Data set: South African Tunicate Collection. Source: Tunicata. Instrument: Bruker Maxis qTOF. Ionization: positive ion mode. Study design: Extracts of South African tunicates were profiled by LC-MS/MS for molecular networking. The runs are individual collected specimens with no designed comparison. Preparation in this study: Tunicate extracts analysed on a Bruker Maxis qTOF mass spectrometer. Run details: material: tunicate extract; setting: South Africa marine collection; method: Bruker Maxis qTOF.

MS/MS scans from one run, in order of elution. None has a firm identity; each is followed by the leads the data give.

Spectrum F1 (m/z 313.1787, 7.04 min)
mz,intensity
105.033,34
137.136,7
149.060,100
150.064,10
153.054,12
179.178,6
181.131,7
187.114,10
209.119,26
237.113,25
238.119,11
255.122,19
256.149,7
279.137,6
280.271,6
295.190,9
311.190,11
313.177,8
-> C20H25O3+; most likely C20H24O3 as [M+H]+. No structure assigned. (p = 0.83).
Peak formulas, by exact mass: 105.033 C7H5O+; 149.060 C9H9O2+ loss of C11H16O; 153.054 C8H9O3+ loss of C12H16; 209.119 C12H17O3+ loss of C8H8; 279.137 C19H19O2+ loss of CH6O; 313.177 C20H25O3+ precursor

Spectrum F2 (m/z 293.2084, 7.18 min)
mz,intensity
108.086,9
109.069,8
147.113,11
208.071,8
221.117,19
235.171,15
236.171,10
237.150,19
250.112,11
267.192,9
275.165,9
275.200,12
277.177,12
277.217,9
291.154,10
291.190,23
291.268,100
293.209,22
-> Precursor loses H2O to 275.200. No formula scored well. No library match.

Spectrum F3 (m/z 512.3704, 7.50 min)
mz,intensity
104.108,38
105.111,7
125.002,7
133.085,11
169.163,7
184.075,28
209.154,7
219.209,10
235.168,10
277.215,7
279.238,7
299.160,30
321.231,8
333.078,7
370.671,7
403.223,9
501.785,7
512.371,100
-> C25H55NO7P+; most likely C25H54NO7P as [M+H]+. No structure assigned.
